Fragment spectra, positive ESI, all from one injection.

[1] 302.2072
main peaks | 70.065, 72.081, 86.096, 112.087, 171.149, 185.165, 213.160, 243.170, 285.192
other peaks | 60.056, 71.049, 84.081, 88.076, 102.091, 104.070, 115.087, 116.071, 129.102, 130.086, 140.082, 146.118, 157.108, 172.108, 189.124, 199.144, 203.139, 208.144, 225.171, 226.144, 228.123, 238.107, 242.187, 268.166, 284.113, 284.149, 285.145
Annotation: Ion C14H28N3O4+, likely [M+H]+ of C14H27N3O4; structure open. This scan alone may not settle the call. Confidence 0.73. Eluted at 7.5 min.
Possible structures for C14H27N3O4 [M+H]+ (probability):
  Leu-Val-Ala, CC(C)CC(N)C(=O)NC(C(=O)NC(C)C(=O)O)C(C)C 7%
  Val-Leu-Ala, CC(C)CC(NC(=O)C(N)C(C)C)C(=O)NC(C)C(=O)O 6%
  Val-Ile-Ala, CCC(C)C(NC(=O)C(N)C(C)C)C(=O)NC(C)C(=O)O 6%
  Ile-Val-Ala, CCC(C)C(N)C(=O)NC(C(=O)NC(C)C(=O)O)C(C)C 5%
  other 76%
Peak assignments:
  268.166 C13H22N3O3+
  243.170 C12H23N2O3+
  242.187 C12H24N3O2+
  228.123 C11H18NO4+
  226.144 C12H20NO3+
  213.160 C11H21N2O2+
  208.144 C11H18N3O+
  203.139 C9H19N2O3+
  199.144 C10H19N2O2+
  189.124 C8H17N2O3+
  185.165 C10H21N2O+
  172.108 C7H14N3O2+
  171.149 C9H19N2O+
  146.118 C7H16NO2+
  140.082 C6H10N3O+
  130.086 C6H12NO2+
  129.102 C6H13N2O+
  116.071 C5H10NO2+
  115.087 C5H11N2O+
  112.087 C5H10N3+
  104.070 C4H10NO2+
  102.091 C5H12NO+
  88.076 C4H10NO+
  86.096 C5H12N+
  84.081 C5H10N+
  72.081 C4H10N+
  71.049 C4H7O+
  70.065 C4H8N+

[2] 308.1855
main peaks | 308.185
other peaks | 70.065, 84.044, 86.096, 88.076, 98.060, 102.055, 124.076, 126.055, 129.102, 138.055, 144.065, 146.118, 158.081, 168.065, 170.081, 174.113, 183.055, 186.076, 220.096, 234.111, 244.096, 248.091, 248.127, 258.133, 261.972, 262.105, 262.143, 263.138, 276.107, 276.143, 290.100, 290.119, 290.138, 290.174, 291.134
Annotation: Tentative composition C17H26NO4+. The call may need more than this one scan. Confidence 0.63. Eluted at 7.2 min.
Peak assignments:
  308.185 C17H26NO4+ (precursor)
  290.174 C17H24NO3+
  262.143 C15H20NO3+
  220.096 C12H14NO3+
  186.076 C8H12NO4+
  174.113 C8H16NO3+
  170.081 C8H12NO3+
  168.065 C8H10NO3+
  158.081 C7H12NO3+

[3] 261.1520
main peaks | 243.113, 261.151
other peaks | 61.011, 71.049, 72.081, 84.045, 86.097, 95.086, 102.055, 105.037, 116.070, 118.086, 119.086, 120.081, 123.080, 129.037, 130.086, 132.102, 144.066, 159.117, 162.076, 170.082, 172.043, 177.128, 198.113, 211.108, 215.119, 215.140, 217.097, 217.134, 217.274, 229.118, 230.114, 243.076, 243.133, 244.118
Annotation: Small ions: 132.102 C6H14NO2+, 118.086 C5H12NO2+, 95.086 C7H11+, 72.081 C4H10N+, 71.049 C4H7O+. Eluted at 7.1 min.

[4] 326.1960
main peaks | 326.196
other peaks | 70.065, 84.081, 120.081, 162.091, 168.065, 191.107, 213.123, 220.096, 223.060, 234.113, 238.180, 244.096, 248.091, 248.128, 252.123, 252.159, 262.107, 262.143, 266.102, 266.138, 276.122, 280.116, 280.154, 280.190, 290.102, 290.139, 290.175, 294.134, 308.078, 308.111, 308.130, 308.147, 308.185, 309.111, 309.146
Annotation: Mass differences fit H2O to 308.185, 2 H2O to 290.175, CH2O2 to 280.190, C2H6O to 280.154. Small ions: 168.065 C8H10NO3+, 120.081 C8H10N+, 84.081 C5H10N+, 70.065 C4H8N+. Often a marker: 120.081 (phenylalanine immonium), 84.081 (lysine or pipecolate immonium), 70.065 (proline immonium); isomers are possible. Eluted at 7.3 min.

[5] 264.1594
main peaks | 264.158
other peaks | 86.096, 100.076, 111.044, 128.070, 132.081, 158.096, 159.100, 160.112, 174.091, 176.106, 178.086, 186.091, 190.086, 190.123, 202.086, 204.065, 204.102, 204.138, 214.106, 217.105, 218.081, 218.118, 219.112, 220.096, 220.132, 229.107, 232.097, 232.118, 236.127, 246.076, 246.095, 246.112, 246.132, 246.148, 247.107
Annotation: Ion C15H22NO3+, likely [M+H]+ of C15H21NO3; structure open. Eluted at 7.5 min.

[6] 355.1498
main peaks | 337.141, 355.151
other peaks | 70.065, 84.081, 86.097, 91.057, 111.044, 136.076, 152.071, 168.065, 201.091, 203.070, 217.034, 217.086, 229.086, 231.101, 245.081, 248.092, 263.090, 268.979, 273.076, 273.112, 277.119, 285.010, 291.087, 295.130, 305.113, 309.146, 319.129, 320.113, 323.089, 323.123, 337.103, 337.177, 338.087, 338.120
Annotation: Tentative composition C16H23N2O7+. Confidence 0.56. Eluted at 7.4 min.
Peak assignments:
  355.151 C16H23N2O7+ (precursor)
  337.141 C16H21N2O6+
  320.113 C16H18NO6+
  319.129 C16H19N2O5+
  305.113 C15H17N2O5+
  295.130 C14H19N2O5+
  291.087 C15H15O6+
  277.119 C14H17N2O4+
  273.076 C15H13O5+
  248.092 C13H14NO4+
  245.081 C14H13O4+
  231.101 C14H15O3+
  229.086 C14H13O3+
  217.086 C13H13O3+
  217.034 C8H9O7+
  203.070 C12H11O3+
  201.091 C13H13O2+
  168.065 C8H10NO3+
  152.071 C8H10NO2+
  136.076 C8H10NO+
  111.044 C6H7O2+
  86.097 C5H12N+
  84.081 C5H10N+
  70.065 C4H8N+

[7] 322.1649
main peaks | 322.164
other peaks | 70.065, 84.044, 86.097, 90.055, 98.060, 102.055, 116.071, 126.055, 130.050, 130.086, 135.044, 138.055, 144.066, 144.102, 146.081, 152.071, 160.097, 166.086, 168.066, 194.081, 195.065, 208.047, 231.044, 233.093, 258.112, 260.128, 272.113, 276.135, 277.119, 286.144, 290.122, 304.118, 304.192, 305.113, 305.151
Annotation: Tentative composition C17H24NO5+. Confidence 0.57. Eluted at 7.0 min.
Peak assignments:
  322.164 C17H24NO5+ (precursor)
  286.144 C17H20NO3+
  276.135 C16H20O4+•
  260.128 C15H18NO3+
  258.112 C15H16NO3+
  195.065 C10H11O4+
  194.081 C10H12NO3+
  168.066 C8H10NO3+
  166.086 C9H12NO2+
  160.097 C7H14NO3+
  152.071 C8H10NO2+
  146.081 C6H12NO3+
  144.102 C7H14NO2+
  144.066 C6H10NO3+
  138.055 C7H8NO2+
  135.044 C8H7O2+
  130.086 C6H12NO2+
  130.050 C5H8NO3+
  126.055 C6H8NO2+
  116.071 C5H10NO2+
  102.055 C4H8NO2+
  98.060 C5H8NO+
  90.055 C3H8NO2+
  86.097 C5H12N+
  84.044 C4H6NO+
  70.065 C4H8N+

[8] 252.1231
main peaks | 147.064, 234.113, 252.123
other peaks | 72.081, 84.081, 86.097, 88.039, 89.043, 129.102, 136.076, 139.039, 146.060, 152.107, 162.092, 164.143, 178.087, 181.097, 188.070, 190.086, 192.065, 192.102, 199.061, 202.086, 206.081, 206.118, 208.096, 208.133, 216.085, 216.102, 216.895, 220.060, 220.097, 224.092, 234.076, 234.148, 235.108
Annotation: Ion C13H18NO4+, likely [M+H]+ of C13H17NO4; structure open. Confidence 0.88. Eluted at 7.1 min.
Peak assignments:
  252.123 C13H18NO4+ (precursor)
  234.113 C13H16NO3+
  224.092 C11H14NO4+
  220.097 C12H14NO3+
  216.102 C13H14NO2+
  208.133 C12H18NO2+
  206.118 C12H16NO2+
  206.081 C11H12NO3+
  192.102 C11H14NO2+
  192.065 C10H10NO3+
  190.086 C11H12NO2+
  188.070 C11H10NO2+
  178.087 C10H12NO2+
  162.092 C10H12NO+
  152.107 C9H14NO+
  146.060 C9H8NO+
  139.039 C7H7O3+
  88.039 C3H6NO2+
  86.097 C5H12N+

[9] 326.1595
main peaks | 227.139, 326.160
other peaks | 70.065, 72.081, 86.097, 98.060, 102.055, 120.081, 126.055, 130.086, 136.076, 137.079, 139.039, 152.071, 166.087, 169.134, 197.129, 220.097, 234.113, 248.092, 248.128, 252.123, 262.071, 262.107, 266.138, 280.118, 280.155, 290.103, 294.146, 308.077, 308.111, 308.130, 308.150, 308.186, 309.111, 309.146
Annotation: The ion is C16H24NO6+. This scan alone may not settle the call. Eluted at 7.5 min.

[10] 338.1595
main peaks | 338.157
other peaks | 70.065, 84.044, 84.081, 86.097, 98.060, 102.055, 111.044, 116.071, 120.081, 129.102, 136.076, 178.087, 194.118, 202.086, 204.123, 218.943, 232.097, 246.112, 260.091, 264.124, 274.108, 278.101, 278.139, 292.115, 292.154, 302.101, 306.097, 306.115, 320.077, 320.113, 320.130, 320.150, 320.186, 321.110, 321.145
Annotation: Tentative composition C17H24NO6+. This ion alone may not settle the call. Confidence 0.64. Eluted at 7.6 min.
Peak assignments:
  338.157 C17H24NO6+ (precursor)
  320.150 C17H22NO5+
  292.154 C16H22NO4+
  278.139 C15H20NO4+
  274.108 C15H16NO4+
  264.124 C14H18NO4+
  260.091 C14H14NO4+
  246.112 C14H16NO3+
  232.097 C13H14NO3+
  204.123 C9H18NO4+
  202.086 C12H12NO2+
  194.118 C11H16NO2+
  178.087 C10H12NO2+
  136.076 C8H10NO+
  120.081 C8H10N+
  116.071 C5H10NO2+
  111.044 C6H7O2+
  102.055 C4H8NO2+
  98.060 C5H8NO+
  86.097 C5H12N+
  84.081 C5H10N+
  84.044 C4H6NO+
  70.065 C4H8N+

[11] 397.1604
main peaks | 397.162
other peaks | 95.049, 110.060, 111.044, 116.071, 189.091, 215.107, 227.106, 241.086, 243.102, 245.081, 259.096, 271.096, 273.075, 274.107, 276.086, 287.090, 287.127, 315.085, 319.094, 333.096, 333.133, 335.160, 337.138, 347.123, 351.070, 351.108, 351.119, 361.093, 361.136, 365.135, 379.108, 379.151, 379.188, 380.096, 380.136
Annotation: Mass differences fit H2O to 379.151, CH4O to 365.135, C2H6O to 351.119. Small ions: 116.071 C5H10NO2+, 111.044 C6H7O2+, 110.060 C6H8NO+, 95.049 C6H7O+. Eluted at 7.5 min.

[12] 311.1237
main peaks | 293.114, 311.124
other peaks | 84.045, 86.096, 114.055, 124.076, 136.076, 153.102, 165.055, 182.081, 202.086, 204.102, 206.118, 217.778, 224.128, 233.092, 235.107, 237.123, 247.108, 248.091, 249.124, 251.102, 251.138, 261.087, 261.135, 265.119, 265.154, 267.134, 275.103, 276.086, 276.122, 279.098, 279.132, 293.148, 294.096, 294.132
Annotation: Ion C14H19N2O6+, likely [M+H]+ of C14H18N2O6; structure open. Likely class: Carboxylic acids and derivatives. This scan alone may not settle the call. Confidence 0.82. Eluted at 7.0 min.
Peak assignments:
  311.124 C14H19N2O6+ (precursor)
  293.114 C14H17N2O5+
  279.098 C13H15N2O5+
  276.086 C14H14NO5+
  275.103 C14H15N2O4+
  267.134 C13H19N2O4+
  265.119 C13H17N2O4+
  261.087 C13H13N2O4+
  251.102 C12H15N2O4+
  249.124 C13H17N2O3+
  248.091 C13H14NO4+
  247.108 C13H15N2O3+
  237.123 C12H17N2O3+
  235.107 C12H15N2O3+
  233.092 C12H13N2O3+
  224.128 C12H18NO3+
  206.118 C12H16NO2+
  204.102 C12H14NO2+
  202.086 C12H12NO2+
  182.081 C9H12NO3+
  165.055 C9H9O3+
  153.102 C8H13N2O+
  136.076 C8H10NO+
  124.076 C7H10NO+
  114.055 C5H8NO2+
  86.096 C5H12N+
  84.045 C4H6NO+

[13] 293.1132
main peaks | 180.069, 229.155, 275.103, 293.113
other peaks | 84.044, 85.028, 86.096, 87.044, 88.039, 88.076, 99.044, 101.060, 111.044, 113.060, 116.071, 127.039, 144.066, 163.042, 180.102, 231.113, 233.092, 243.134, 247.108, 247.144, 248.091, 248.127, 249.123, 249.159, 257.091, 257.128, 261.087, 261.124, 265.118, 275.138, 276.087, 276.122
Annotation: Tentative composition C14H17N2O5+. Confidence 0.72. Eluted at 7.1 min.
Peak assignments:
  293.113 C14H17N2O5+ (precursor)
  276.087 C14H14NO5+
  275.103 C14H15N2O4+
  261.087 C13H13N2O4+
  257.091 C14H13N2O3+
  249.123 C13H17N2O3+
  247.108 C13H15N2O3+
  233.092 C12H13N2O3+
  231.113 C13H15N2O2+
  180.102 C10H14NO2+
  180.069 C12H8N2+•
  144.066 C6H10NO3+
  116.071 C5H10NO2+
  113.060 C6H9O2+
  101.060 C5H9O2+
  88.076 C4H10NO+
  88.039 C3H6NO2+
  86.096 C5H12N+
  85.028 C4H5O2+

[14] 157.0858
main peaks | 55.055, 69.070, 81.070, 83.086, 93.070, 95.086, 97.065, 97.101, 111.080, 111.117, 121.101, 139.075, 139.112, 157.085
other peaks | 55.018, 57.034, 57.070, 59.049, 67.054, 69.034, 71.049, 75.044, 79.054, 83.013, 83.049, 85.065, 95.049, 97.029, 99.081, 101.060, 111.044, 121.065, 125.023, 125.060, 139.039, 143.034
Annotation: Ion C8H13O3+, likely [M+H]+ of C8H12O3; structure open. Confidence 0.76. Eluted at 7.6 min.
Peak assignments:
  157.085 C8H13O3+ (precursor)
  139.075 C8H11O2+
  125.060 C7H9O2+
  121.065 C8H9O+
  111.080 C7H11O+
  111.044 C6H7O2+
  101.060 C5H9O2+
  99.081 C6H11O+
  97.065 C6H9O+
  97.029 C5H5O2+
  95.086 C7H11+
  95.049 C6H7O+
  93.070 C7H9+
  85.065 C5H9O+
  83.086 C6H11+
  83.049 C5H7O+
  83.013 C4H3O2+
  81.070 C6H9+
  79.054 C6H7+
  75.044 C3H7O2+
  71.049 C4H7O+
  69.070 C5H9+
  69.034 C4H5O+
  67.054 C5H7+
  59.049 C3H7O+
  57.070 C4H9+
  57.034 C3H5O+
  55.055 C4H7+
  55.018 C3H3O+

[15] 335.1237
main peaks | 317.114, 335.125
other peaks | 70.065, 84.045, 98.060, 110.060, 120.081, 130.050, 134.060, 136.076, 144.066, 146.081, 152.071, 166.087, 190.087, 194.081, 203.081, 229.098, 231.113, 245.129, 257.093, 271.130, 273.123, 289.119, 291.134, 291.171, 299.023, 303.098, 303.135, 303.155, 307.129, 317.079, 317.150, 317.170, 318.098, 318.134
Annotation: Tentative composition C16H19N2O6+. This ion alone may not settle the call. Confidence 0.74. Eluted at 7.1 min.
Peak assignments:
  335.125 C16H19N2O6+ (precursor)
  318.098 C16H16NO6+
  317.114 C16H17N2O5+
  307.129 C15H19N2O5+
  303.098 C15H15N2O5+
  291.134 C15H19N2O4+
  289.119 C15H17N2O4+
  273.123 C15H17N2O3+
  257.093 C14H13N2O3+
  245.129 C14H17N2O2+
  231.113 C13H15N2O2+
  229.098 C13H13N2O2+
  203.081 C11H11N2O2+
  194.081 C10H12NO3+
  190.087 C11H12NO2+
  166.087 C9H12NO2+
  152.071 C8H10NO2+
  146.081 C6H12NO3+
  144.066 C6H10NO3+
  136.076 C8H10NO+
  134.060 C8H8NO+
  130.050 C5H8NO3+
  120.081 C8H10N+
  110.060 C6H8NO+
  98.060 C5H8NO+
  84.045 C4H6NO+
  70.065 C4H8N+

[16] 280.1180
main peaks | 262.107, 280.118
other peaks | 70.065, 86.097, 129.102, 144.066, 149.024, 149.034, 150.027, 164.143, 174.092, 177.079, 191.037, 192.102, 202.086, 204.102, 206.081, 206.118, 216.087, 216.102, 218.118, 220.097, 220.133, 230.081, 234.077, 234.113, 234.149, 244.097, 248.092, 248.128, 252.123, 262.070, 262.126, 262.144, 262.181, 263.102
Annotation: The ion is C14H18NO5+. This scan alone may not settle the call. Confidence 0.98. Eluted at 7.3 min.
Peak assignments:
  280.118 C14H18NO5+ (precursor)
  262.107 C14H16NO4+
  252.123 C13H18NO4+
  248.092 C13H14NO4+
  244.097 C14H14NO3+
  234.113 C13H16NO3+
  234.077 C12H12NO4+
  230.081 C13H12NO3+
  220.097 C12H14NO3+
  218.118 C13H16NO2+
  216.102 C13H14NO2+
  216.087 C9H14NO5+
  206.118 C12H16NO2+
  206.081 C11H12NO3+
  204.102 C12H14NO2+
  202.086 C12H12NO2+
  192.102 C11H14NO2+
  177.079 C10H11NO2+•
  174.092 C11H12NO+
  164.143 C11H18N+
  149.024 C8H5O3+
  144.066 C6H10NO3+
  86.097 C5H12N+
  70.065 C4H8N+

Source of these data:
Source given for the study: environmental samples
Method: laboratory 24
Material: algae extract 45% in marine DOM
Extract: PPL solid-phase extraction
Dataset: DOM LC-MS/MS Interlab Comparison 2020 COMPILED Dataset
